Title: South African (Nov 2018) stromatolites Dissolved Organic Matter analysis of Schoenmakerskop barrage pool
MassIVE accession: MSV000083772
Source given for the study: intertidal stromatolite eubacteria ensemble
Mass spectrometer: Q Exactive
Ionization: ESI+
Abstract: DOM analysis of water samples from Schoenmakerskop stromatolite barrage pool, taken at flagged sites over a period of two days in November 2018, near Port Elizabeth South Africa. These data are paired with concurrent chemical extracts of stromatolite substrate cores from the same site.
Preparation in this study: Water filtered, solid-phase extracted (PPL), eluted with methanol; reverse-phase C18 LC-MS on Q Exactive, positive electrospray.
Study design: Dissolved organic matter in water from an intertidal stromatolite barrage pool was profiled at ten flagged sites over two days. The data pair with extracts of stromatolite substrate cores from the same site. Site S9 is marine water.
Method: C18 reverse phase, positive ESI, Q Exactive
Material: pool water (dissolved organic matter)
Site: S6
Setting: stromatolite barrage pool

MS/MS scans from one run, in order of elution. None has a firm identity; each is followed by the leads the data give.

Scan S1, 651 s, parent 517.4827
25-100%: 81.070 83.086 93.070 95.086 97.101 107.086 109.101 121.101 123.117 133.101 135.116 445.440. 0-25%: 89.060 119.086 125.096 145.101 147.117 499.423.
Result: Likely formula C31H64O5 ([M+H]+, ion C31H65O5+). Class: Fatty Acyls. This scan alone may not settle the call. Confidence 0.90.
Assigned peaks: 445.440 C31H57O+ (H8O4 lost) | 147.117 C11H15+ | 145.101 C11H13+ | 135.116 C10H15+ | 133.101 C10H13+ | 125.096 C8H13O+ | 123.117 C9H15+ | 119.086 C9H11+ | 109.101 C8H13+ | 107.086 C8H11+ | 97.101 C7H13+ | 95.086 C7H11+ | 93.070 C7H9+ | 83.086 C6H11+ | 81.070 C6H9+

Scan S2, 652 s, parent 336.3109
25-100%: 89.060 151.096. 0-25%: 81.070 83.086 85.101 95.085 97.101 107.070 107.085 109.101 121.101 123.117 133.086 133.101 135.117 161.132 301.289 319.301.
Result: Likely Triethylene Glycol Monododecyl Ether, CCCCCCCCCCCCOCCOCCOCCO or a close isomer (C18H38O4, [M+NH4]+). Class: Organooxygen compounds. Confidence 0.78.
Assigned peaks: 151.096 C6H15O4+ | 135.117 C10H15+ | 133.101 C10H13+ | 123.117 C9H15+ | 109.101 C8H13+ | 107.085 C8H11+ | 107.070 C4H11O3+ | 97.101 C7H13+ | 95.085 C7H11+ | 85.101 C6H13+ | 83.086 C6H11+ | 81.070 C6H9+
Structure candidates for C18H38O4 [M+NH4]+, most likely first: 78% Triethylene Glycol Monododecyl Ether, CCCCCCCCCCCCOCCOCCOCCO | 3% 2-[2-[2-(3-methylundecoxy)ethoxy]ethoxy]ethanol, CCCCCCCCC(C)CCOCCOCCOCCO | 19% something else

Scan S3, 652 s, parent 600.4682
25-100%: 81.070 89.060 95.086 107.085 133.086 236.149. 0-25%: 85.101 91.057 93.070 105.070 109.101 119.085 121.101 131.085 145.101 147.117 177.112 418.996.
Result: Tentative composition C30H66NO10+. Confidence 0.90.
Assigned peaks: 236.149 C10H22NO5+ | 177.112 C8H17O4+ | 147.117 C11H15+ | 145.101 C11H13+ | 133.086 C6H13O3+ | 131.085 C10H11+ | 119.085 C9H11+ | 109.101 C8H13+ | 107.085 C8H11+ | 105.070 C8H9+ | 95.086 C7H11+ | 93.070 C7H9+ | 89.060 C4H9O2+ | 85.101 C6H13+ | 81.070 C6H9+

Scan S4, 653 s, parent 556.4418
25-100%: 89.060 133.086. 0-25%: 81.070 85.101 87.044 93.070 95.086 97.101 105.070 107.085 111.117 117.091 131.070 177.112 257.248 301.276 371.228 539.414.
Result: [M+NH4]+ of C28H58O9; a weak lead is Octaethylene glycol monododecyl ether, CCCCCCCCCCCCOCCOCCOCCOCCOCCOCCOCCOCCO or something close to it. Class: Organooxygen compounds. Confidence 0.53.
Assigned peaks: 539.414 C28H59O9+ (NH3 lost) | 371.228 C16H35O9+ | 257.248 C16H33O2+ | 177.112 C8H17O4+ | 133.086 C6H13O3+ | 131.070 C6H11O3+ | 117.091 C6H13O2+ | 107.085 C8H11+ | 105.070 C8H9+ | 97.101 C7H13+ | 95.086 C7H11+ | 89.060 C4H9O2+ | 87.044 C4H7O2+ | 85.101 C6H13+ | 81.070 C6H9+
Structure candidates for C28H58O9 [M+NH4]+, most likely first: 40% Octaethylene glycol monododecyl ether, CCCCCCCCCCCCOCCOCCOCCOCCOCCOCCOCCOCCO | 60% something else

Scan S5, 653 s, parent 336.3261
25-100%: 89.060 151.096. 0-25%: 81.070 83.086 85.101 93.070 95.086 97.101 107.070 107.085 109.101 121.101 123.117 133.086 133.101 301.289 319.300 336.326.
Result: Composition C22H42NO+; not identified further. This scan alone may not settle the call. Much of the strong signal is not assigned to this ion.

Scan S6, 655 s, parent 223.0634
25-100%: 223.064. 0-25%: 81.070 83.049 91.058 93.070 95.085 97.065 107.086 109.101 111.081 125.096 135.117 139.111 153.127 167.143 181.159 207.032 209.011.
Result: Low-mass fragments fit 125.096 C8H13O+, 111.081 C7H11O+, 107.086 C8H11+, 97.065 C6H9O+, 95.085 C7H11+, 93.070 C7H9+, 83.049 C5H7O+, 81.070 C6H9+. No confident formula. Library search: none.

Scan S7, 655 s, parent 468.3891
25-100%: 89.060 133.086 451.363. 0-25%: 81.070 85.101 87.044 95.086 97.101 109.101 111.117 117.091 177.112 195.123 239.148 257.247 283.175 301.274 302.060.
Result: Likely formula C24H50O7 ([M+NH4]+, ion C24H54NO7+). Class: Organooxygen compounds. Confidence 0.80.
Assigned peaks: 451.363 C24H51O7+ (NH3 lost) | 283.175 C12H27O7+ | 257.247 C16H33O2+ | 111.117 C8H15+ | 97.101 C7H13+ | 95.086 C7H11+ | 85.101 C6H13+
Structure candidates for C24H50O7 [M+NH4]+, most likely first: 22% Hexaethylene glycol monododecyl ether, CCCCCCCCCCCCOCCOCCOCCOCCOCCOCCO | 5% CCCCCCCCCCC(C)OCCOCCOCCOCCOCCOCCO (in silico) | 73% something else

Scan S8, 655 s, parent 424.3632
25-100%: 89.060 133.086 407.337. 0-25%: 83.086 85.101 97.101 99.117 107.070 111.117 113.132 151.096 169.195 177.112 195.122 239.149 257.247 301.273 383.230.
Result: [M+NH4]+ of C22H46O6; a weak lead is Laureth-5, CCCCCCCCCCCCOCCOCCOCCOCCOCCO or something close to it. Confidence 0.54.
Assigned peaks: 407.337 C22H47O6+ (NH3 lost) | 239.149 C10H23O6+ | 151.096 C6H15O4+ | 85.101 C6H13+
Structure candidates for C22H46O6 [M+NH4]+, most likely first: 54% Laureth-5, CCCCCCCCCCCCOCCOCCOCCOCCOCCO | 46% something else
